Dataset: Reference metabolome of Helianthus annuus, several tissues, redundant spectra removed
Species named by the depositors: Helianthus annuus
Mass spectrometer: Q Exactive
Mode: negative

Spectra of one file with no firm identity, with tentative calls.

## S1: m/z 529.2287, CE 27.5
59.014|100 = C2H3O2-
61.988|7
71.014|4
96.960|8
101.024|4
102.986|6
118.981|3
122.037|4
176.084|16 = C11H12O2-•
191.056|4 = C7H11O6-
191.108|8 = C12H15O2-
264.137|3
265.144|26
267.160|7
Annotation: Best ion formula, uncertain: C25H37O12-.

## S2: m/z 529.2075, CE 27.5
59.014|8 = C2H3O2-
67.019|15 = C4H3O-
71.014|6 = C3H3O2-
87.009|19 = C3H3O3-
93.035|100 = C6H5O-
111.045|13 = C6H7O2-
134.037|11 = C8H6O2-•
135.045|19 = C8H7O2-
173.045|58 = C7H9O5-
191.056|10 = C7H11O6-
263.129|10 = C15H19O4-
308.090|8
352.080|7
529.208|24 = C28H33O10- (precursor)
Annotation: Best ion formula, uncertain: C28H33O10-.

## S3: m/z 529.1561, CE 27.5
59.014|6 = C2H3O2-
67.019|9 = C4H3O-
87.009|12 = C3H3O3-
93.035|63 = C6H5O-
96.960|6
111.045|9 = C6H7O2-
134.037|17 = C8H6O2-•
149.061|6 = C9H9O2-
173.045|20 = C7H9O5-
178.027|10 = C9H6O4-•
191.056|100 = C7H11O6-
193.051|22 = C10H9O4-
367.103|24
529.156|81 = C23H29O14- (precursor)
Annotation: Tentatively COc1cc(C=CC(=O)OC2CC(O)(C(=O)O)CC(O)C2O)ccc1OC1OC(CO)C(O)C(O)C1O or a related isomer (C23H30O14, [M-H]-).
Candidates for C23H30O14 [M-H]-, with the chance of each: COc1cc(C=CC(=O)OC2CC(O)(C(=O)O)CC(O)C2O)ccc1OC1OC(CO)C(O)C(O)C1O (19%); other (81%)

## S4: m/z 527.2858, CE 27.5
59.014|15 = C2H3O2-
71.014|18 = C3H3O2-
72.993|7 = C2HO3-
75.009|22 = C2H3O3-
85.030|24 = C4H5O2-
87.009|7 = C3H3O3-
95.014|6 = C5H3O2-
99.009|11 = C4H3O3-
113.024|33 = C5H5O3-
175.024|5 = C6H7O6-
249.061|24
277.217|86
278.220|7
527.286|100 = C27H43O10- (precursor)
Annotation: Composition C27H43O10-; not identified further.

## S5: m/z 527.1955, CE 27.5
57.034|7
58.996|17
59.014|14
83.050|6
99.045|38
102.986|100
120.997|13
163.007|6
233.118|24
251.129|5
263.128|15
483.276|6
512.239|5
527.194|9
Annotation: By mass alone: 99.045 C5H7O2-, 83.050 C5H7O-, 59.014 C2H3O2-, 57.034 C3H5O-.

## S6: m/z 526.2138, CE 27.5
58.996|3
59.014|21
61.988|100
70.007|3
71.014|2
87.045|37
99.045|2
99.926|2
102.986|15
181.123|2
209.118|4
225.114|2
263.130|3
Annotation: By mass alone: 87.045 C4H7O2-, 59.014 C2H3O2-.

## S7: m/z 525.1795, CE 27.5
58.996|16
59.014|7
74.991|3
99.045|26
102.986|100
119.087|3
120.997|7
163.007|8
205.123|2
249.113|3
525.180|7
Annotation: By mass alone: 99.045 C5H7O2-, 59.014 C2H3O2-.

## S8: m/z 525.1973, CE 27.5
59.014|35 = C2H3O2-
72.993|100 = C2HO3-
99.045|76 = C5H7O2-
102.986|15
123.045|9 = C7H7O2-
205.087|5 = C12H13O3-
257.118|7 = C16H17O3-
281.122|20
289.109|9 = C16H17O5-
301.108|13
319.118|6
331.118|7
333.135|9 = C18H21O6-
525.195|7 = C25H33O12- (precursor)
Annotation: Best ion formula, uncertain: C25H33O12-.

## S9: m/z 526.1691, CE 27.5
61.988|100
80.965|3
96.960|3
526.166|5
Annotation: Candidate ion formulas, none certain: C23H32N3O7S2- 0.54.

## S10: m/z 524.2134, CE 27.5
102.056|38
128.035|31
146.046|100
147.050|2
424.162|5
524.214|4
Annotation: Candidate ion formulas, none certain: C25H34NO11- 0.87. The first would be C25H35NO11 as [M-H]-. Under C25H34NO11-: fragments: 424.162 C20H26NO9-, 146.046 C5H8NO4-, 128.035 C5H6NO3-, 102.056 C4H8NO2-.

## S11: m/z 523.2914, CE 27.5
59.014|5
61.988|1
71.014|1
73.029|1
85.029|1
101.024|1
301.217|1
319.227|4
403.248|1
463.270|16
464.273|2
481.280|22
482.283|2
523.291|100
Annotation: Composition C28H43O9-; not identified further.

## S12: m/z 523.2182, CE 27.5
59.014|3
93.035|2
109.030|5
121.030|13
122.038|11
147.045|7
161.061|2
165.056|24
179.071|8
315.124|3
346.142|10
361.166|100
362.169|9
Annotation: Composition C26H35O11-; not identified further.

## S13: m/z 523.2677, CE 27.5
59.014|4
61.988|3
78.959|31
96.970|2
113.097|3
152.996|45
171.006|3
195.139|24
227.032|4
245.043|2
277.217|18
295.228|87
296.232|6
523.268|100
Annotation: Composition C24H44O10P-; not identified further.

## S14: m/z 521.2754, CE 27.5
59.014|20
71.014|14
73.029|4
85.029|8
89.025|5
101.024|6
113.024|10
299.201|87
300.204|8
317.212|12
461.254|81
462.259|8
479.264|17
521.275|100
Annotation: Composition C28H41O9-; not identified further.

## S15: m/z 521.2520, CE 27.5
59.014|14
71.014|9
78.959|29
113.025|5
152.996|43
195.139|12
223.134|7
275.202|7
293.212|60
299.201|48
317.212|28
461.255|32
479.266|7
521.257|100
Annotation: By mass alone: 113.025 C5H5O3-, 71.014 C3H3O2-, 59.014 C2H3O2-.

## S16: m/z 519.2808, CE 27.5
59.014|100 = C2H3O2-
71.014|6 = C3H3O2-
85.029|2
89.024|3
101.024|5 = C4H5O3-
113.024|3
161.045|2
399.238|10
417.249|11
459.259|2
Annotation: Best ion formula, uncertain: C25H43O11-.

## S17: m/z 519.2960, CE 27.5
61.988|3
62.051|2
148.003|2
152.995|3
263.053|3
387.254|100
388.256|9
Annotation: Composition C29H43O8-; not identified further.

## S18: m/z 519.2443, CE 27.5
59.014|100 = C2H3O2-
71.014|31 = C3H3O2-
73.029|36 = C3H5O2-
85.030|11 = C4H5O2-
89.025|13 = C3H5O3-
101.024|23 = C4H5O3-
113.025|21 = C5H5O3-
125.024|10 = C6H5O3-
136.991|10
161.045|10 = C6H9O5-
181.123|10 = C11H17O2-
225.113|19
267.072|8 = C9H15O9-
387.166|15 = C18H27O9-
Annotation: C24H39O12-; most likely C24H40O12 as [M-H]-. No structure assigned.

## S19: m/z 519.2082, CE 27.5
59.014|41 = C2H3O2-
71.014|13 = C3H3O2-
85.029|9 = C4H5O2-
89.024|10 = C3H5O3-
163.113|15 = C11H15O-
179.056|9 = C6H11O6-
181.124|20 = C11H17O2-
191.056|18 = C7H11O6-
225.113|100 = C12H17O4-
299.019|15
300.028|13
315.051|10
387.166|65
519.207|60 = C23H35O13- (precursor)
Annotation: Best ion formula, uncertain: C23H35O13-.

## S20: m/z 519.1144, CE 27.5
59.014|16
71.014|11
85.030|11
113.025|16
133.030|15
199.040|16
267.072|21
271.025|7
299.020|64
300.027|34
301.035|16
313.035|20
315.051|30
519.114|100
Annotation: C24H23O13-; most likely C24H24O13 as [M-H]-. No structure assigned.

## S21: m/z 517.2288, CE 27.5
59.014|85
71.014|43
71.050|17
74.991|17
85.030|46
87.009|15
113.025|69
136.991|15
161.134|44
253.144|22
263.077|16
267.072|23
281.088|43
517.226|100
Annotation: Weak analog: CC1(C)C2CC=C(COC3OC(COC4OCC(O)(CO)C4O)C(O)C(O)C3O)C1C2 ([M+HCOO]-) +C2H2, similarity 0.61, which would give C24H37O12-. By mass alone: 161.134 C12H17-, 113.025 C5H5O3-, 87.009 C3H3O3-, 85.030 C4H5O2-, 71.050 C4H7O-, 71.014 C3H3O2-, 59.014 C2H3O2-.

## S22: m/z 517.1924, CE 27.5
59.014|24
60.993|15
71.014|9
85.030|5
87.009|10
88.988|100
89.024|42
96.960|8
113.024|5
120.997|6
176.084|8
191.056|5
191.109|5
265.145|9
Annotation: By mass alone: 89.024 C3H5O3-, 87.009 C3H3O3-, 71.014 C3H3O2-, 59.014 C2H3O2-.

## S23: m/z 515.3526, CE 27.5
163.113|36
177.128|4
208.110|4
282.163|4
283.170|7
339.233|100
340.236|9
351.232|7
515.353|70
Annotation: C35H47O3-; most likely C35H48O3 as [M-H]-. No structure assigned.

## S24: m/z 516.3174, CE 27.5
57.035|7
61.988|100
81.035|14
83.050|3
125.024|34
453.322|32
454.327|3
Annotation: By mass alone: 125.024 C6H5O3-, 81.035 C5H5O-, 57.035 C3H5O-.

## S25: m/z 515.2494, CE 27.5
59.014|100 = C2H3O2-
116.929|3
149.046|5 = C5H9O5-
251.129|5 = C14H19O4-
383.171|3
Annotation: Best ion formula, uncertain: C25H39O11-.

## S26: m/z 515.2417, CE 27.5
59.014|17 = C2H3O2-
71.014|9 = C3H3O2-
89.024|10 = C3H5O3-
101.024|6 = C4H5O3-
149.061|6 = C9H9O2-
175.112|6
191.056|16 = C7H11O6-
251.165|9 = C15H23O3-
263.129|21 = C15H19O4-
266.152|7
281.139|14 = C15H21O5-
299.202|39
479.265|100 = C26H39O8- (HCl lost)
480.268|11
Annotation: C26H40ClO8-; most likely C26H40O8 as [M+Cl]-. No structure assigned.

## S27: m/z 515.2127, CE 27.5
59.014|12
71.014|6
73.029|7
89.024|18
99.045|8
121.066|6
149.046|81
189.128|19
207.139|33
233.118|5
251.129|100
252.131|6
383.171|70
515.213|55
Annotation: Composition C24H35O12-; not identified further.

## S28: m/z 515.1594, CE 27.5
59.014|9 = C2H3O2-
120.997|100 = C3H5O3S-
515.159|9 = C23H31O11S- (precursor)
Annotation: Best ion formula, uncertain: C23H31O11S-.

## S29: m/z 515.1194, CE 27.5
59.014|52 = C2H3O2- acetate or sugar cross-ring ion
71.014|9 = C3H3O2-
93.035|24 = C6H5O-
96.960|13
102.986|26
120.997|16
135.045|73 = C8H7O2-
161.025|8 = C9H5O3-
173.045|100 = C7H9O5-
179.035|76 = C9H7O4- caffeate
191.056|45 = C7H11O6- quinate
353.088|94
354.090|7
515.115|8
Annotation: Likely 3,4-di-O-caffeoylquinic acid, O=C(C=Cc1ccc(O)c(O)c1)OC1CC(O)(C(=O)O)CC(O)C1OC(=O)C=Cc1ccc(O)c(O)c1 (C25H24O12, [M-H]-). Class: Organooxygen compounds.
Candidates for C25H24O12 [M-H]-, with the chance of each: 3,4-di-O-caffeoylquinic acid, O=C(C=Cc1ccc(O)c(O)c1)OC1CC(O)(C(=O)O)CC(O)C1OC(=O)C=Cc1ccc(O)c(O)c1 (74%); Isochlorogenic acid A, O=C(C=Cc1ccc(O)c(O)c1)OC1CC(O)(C(=O)O)CC(OC(=O)C=Cc2ccc(O)c(O)c2)C1O (5%); other (21%)
